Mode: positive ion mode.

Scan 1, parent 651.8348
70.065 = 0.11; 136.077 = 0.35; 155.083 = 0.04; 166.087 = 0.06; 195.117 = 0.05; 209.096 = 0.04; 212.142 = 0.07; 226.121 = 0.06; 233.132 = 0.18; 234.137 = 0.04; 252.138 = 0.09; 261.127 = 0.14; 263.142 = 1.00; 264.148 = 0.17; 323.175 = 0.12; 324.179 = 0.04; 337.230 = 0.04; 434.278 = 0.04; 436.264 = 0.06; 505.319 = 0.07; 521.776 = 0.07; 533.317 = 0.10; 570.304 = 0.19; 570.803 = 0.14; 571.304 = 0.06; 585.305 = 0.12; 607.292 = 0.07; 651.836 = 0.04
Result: Low-mass fragments fit 166.087 C9H12NO2+, 70.065 C4H8N+. No confident formula. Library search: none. Observed at 4.0 min.

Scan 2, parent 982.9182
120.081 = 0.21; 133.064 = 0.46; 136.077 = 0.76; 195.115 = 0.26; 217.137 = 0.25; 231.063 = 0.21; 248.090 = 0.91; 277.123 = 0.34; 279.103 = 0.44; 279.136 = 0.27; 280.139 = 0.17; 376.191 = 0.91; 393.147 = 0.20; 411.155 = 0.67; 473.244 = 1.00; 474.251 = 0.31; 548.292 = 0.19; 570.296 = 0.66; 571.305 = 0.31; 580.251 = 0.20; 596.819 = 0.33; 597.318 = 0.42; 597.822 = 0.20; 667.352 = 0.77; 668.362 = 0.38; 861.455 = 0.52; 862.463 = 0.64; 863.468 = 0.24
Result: Low-mass fragments fit 120.081 C8H10N+. Often a marker: 120.081 (phenylalanine immonium); isomers are possible. No confident formula. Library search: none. Observed at 4.2 min.

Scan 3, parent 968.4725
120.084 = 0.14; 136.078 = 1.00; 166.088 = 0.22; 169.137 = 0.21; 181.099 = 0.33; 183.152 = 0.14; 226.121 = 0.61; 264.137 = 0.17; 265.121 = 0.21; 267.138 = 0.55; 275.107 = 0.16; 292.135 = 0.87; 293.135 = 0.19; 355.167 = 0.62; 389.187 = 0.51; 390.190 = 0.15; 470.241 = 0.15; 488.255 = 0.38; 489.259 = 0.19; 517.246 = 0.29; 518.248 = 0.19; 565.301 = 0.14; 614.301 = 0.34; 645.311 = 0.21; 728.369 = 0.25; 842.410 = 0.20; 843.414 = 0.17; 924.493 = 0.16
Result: No confident formula. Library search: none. Observed at 4.1 min.

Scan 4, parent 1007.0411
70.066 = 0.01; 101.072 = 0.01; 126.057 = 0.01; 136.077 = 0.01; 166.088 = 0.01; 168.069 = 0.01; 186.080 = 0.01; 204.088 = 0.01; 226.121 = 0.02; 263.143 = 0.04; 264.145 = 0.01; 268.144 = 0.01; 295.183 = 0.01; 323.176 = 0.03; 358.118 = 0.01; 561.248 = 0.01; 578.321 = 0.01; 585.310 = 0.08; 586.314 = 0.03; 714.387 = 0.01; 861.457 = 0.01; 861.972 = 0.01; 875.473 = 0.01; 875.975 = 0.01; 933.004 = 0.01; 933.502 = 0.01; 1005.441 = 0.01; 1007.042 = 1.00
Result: Low-mass fragments fit 136.077 C8H10NO+, 70.066 C4H8N+. Often a marker: 136.077 (tyrosine immonium); isomers are possible. No confident formula. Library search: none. Observed at 3.9 min.

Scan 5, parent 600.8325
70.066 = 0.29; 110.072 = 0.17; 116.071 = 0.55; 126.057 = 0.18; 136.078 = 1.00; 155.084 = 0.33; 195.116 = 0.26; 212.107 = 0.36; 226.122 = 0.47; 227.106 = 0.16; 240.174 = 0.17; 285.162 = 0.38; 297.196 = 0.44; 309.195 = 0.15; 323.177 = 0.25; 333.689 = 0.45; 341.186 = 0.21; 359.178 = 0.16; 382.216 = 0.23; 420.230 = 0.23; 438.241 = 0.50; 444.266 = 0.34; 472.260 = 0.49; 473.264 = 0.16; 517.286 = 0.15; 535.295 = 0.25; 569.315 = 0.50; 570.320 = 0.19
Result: Low-mass fragments fit 116.071 C5H10NO2+, 70.066 C4H8N+. Often a marker: 70.066 (proline immonium); isomers are possible. No confident formula. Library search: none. Observed at 3.8 min.

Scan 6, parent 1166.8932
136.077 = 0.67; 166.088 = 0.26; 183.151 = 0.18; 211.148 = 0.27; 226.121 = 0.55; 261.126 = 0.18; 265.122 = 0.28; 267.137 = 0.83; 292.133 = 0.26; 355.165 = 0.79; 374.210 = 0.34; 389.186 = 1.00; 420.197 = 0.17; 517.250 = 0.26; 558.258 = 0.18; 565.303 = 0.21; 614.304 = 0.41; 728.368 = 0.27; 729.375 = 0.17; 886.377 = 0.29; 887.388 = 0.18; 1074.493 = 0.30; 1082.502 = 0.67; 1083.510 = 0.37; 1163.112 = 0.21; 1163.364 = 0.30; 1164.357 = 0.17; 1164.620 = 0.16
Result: No confident formula. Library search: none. Observed at 4.2 min.

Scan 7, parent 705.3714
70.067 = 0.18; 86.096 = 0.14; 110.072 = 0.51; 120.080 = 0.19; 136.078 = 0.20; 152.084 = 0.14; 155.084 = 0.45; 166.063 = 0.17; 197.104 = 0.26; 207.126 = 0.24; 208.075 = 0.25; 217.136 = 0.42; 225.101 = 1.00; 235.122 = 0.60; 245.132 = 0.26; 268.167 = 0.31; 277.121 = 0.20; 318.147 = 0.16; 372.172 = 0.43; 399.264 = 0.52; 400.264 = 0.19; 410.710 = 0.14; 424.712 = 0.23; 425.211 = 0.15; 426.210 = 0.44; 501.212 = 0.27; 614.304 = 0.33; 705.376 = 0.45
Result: Low-mass fragments fit 120.080 C8H10N+, 86.096 C5H12N+. Often a marker: 120.080 (phenylalanine immonium); isomers are possible. No confident formula. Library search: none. Observed at 4.0 min.

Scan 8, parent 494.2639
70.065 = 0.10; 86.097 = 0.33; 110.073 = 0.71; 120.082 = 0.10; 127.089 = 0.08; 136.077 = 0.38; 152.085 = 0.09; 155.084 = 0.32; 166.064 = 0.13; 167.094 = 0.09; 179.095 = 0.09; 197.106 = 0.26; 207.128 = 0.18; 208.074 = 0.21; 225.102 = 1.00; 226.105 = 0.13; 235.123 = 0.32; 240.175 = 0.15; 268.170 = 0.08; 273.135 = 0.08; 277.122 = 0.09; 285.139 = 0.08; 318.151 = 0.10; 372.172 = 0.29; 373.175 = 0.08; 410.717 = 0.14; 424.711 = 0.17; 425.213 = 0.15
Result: Low-mass fragments fit 86.097 C5H12N+, 70.065 C4H8N+. Often a marker: 86.097 (leucine or isoleucine immonium); isomers are possible. No confident formula. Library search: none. Observed at 3.9 min.

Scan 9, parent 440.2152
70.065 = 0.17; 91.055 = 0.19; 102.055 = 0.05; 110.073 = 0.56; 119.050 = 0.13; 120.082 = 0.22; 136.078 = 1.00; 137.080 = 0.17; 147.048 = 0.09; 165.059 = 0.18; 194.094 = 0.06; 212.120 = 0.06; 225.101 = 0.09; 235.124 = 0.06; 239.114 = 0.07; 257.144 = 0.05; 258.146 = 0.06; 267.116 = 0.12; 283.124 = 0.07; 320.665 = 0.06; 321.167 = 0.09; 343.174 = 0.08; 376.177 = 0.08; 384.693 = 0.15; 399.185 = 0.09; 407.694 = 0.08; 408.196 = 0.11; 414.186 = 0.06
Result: Low-mass fragments fit 102.055 C4H8NO2+, 91.055 C7H7+, 70.065 C4H8N+. Often a marker: 91.055 (benzyl or tropylium), 70.065 (proline immonium); isomers are possible. No confident formula. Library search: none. Observed at 4.0 min.

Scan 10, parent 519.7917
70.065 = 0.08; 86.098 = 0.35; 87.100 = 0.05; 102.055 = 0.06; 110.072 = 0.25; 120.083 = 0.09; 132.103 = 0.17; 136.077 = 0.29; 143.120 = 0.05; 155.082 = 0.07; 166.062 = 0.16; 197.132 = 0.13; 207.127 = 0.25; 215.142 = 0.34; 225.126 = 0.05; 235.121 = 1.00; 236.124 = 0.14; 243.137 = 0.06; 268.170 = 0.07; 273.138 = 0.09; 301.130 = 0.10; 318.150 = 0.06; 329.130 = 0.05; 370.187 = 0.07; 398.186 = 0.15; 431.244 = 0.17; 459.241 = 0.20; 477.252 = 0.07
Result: Low-mass fragments fit 102.055 C4H8NO2+, 70.065 C4H8N+. No confident formula. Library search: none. Observed at 3.9 min.

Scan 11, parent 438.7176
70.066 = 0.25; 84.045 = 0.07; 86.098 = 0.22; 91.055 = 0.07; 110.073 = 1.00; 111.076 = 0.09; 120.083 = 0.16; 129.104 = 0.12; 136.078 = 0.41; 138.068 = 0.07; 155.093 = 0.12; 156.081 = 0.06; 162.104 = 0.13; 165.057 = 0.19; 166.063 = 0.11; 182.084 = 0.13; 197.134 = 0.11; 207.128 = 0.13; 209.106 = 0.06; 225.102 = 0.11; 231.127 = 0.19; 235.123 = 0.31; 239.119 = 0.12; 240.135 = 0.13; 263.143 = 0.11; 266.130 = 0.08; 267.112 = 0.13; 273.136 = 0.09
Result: Low-mass fragments fit 91.055 C7H7+, 84.045 C4H6NO+, 70.066 C4H8N+. Often a marker: 70.066 (proline immonium); isomers are possible. No confident formula. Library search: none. Observed at 3.6 min.

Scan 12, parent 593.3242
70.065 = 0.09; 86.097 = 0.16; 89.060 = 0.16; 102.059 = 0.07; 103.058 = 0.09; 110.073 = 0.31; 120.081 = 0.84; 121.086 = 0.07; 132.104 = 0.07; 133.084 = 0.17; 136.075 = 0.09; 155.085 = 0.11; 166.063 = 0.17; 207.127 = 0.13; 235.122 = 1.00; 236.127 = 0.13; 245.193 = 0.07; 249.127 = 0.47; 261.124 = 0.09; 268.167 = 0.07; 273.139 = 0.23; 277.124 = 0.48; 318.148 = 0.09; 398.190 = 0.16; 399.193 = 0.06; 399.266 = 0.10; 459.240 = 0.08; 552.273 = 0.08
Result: Low-mass fragments fit 120.081 C8H10N+, 89.060 C4H9O2+, 86.097 C5H12N+. Often a marker: 120.081 (phenylalanine immonium), 89.060 (polyethylene glycol unit), 86.097 (leucine or isoleucine immonium); isomers are possible. No confident formula. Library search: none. Observed at 4.2 min.

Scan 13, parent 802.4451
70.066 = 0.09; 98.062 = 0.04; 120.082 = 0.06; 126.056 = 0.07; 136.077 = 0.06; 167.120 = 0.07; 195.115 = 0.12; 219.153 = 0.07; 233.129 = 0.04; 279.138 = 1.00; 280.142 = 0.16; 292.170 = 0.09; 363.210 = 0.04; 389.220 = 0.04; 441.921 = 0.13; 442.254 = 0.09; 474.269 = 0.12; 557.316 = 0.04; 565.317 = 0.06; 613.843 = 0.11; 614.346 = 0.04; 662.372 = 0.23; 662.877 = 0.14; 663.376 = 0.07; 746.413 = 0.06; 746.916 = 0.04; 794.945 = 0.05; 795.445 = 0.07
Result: Low-mass fragments fit 120.082 C8H10N+, 70.066 C4H8N+. No confident formula. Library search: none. Observed at 3.9 min.

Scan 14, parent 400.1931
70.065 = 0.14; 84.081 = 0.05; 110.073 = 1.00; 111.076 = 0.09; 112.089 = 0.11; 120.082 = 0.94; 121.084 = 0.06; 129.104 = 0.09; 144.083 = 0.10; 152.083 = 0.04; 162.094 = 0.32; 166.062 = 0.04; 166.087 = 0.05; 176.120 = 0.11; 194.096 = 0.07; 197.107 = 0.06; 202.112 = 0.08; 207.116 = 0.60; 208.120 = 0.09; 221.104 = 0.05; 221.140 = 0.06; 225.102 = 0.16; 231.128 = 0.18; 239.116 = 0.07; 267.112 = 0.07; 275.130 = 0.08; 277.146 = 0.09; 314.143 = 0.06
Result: Low-mass fragments fit 84.081 C5H10N+, 70.065 C4H8N+. No confident formula. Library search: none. Observed at 3.6 min.

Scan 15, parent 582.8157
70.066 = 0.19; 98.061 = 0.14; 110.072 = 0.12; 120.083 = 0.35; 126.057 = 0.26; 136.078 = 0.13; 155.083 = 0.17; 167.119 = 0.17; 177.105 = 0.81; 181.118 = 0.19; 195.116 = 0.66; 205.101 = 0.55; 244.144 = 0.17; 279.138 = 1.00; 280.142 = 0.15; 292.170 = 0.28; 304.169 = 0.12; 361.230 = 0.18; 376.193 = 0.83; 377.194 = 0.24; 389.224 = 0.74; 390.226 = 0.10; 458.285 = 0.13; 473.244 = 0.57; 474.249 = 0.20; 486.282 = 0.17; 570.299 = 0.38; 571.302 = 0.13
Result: Low-mass fragments fit 70.066 C4H8N+. Often a marker: 70.066 (proline immonium); isomers are possible. No confident formula. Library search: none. Observed at 3.8 min.

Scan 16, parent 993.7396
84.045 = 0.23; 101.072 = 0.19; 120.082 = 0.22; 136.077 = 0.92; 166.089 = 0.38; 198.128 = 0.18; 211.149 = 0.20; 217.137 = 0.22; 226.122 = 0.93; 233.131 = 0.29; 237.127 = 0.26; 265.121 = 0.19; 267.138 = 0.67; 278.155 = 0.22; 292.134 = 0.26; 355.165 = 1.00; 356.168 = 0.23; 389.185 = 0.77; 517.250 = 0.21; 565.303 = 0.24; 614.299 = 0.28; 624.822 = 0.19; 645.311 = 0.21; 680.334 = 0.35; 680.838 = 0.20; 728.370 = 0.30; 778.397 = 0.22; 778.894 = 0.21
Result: Low-mass fragments fit 120.082 C8H10N+, 84.045 C4H6NO+. Often a marker: 120.082 (phenylalanine immonium), 84.045 (glutamate or glutamine fragment); isomers are possible. No confident formula. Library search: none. Observed at 4.2 min.

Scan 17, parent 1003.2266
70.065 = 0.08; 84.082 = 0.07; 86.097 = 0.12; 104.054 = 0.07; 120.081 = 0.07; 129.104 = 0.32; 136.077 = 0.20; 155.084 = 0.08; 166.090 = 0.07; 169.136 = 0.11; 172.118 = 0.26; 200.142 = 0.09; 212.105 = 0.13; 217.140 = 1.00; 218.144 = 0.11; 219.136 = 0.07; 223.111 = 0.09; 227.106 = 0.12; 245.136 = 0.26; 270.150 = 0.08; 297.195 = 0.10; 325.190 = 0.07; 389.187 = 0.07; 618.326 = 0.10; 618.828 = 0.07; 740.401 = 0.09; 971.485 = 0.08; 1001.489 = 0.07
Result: Low-mass fragments fit 120.081 C8H10N+, 86.097 C5H12N+, 70.065 C4H8N+. No confident formula. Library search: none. Observed at 4.2 min.

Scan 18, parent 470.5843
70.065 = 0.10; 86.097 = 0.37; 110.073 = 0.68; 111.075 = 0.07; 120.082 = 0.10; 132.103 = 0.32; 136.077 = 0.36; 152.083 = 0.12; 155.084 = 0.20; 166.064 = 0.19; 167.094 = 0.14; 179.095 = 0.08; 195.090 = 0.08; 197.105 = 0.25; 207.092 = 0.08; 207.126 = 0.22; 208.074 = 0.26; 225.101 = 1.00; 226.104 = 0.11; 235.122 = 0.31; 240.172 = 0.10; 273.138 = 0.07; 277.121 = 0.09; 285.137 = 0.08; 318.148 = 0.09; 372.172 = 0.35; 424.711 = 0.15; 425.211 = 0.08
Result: Low-mass fragments fit 86.097 C5H12N+, 70.065 C4H8N+. Often a marker: 86.097 (leucine or isoleucine immonium); isomers are possible. No confident formula. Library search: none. Observed at 4.0 min.

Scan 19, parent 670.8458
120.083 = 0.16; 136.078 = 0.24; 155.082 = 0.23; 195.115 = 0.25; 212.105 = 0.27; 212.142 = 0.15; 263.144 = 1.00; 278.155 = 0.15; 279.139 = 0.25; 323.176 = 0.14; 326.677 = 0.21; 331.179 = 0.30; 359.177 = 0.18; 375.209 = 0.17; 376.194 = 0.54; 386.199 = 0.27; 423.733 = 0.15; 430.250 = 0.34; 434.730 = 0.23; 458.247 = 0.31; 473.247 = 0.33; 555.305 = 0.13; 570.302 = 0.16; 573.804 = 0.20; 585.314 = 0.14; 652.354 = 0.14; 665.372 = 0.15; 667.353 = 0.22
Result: No confident formula. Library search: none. Observed at 3.9 min.

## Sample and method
Species: Homo sapiens
Mass spectrometer: maXis
Material: saliva
Extract: methanol
Time: time point 6
Project: SEED - Saliva Metabolomics
MassIVE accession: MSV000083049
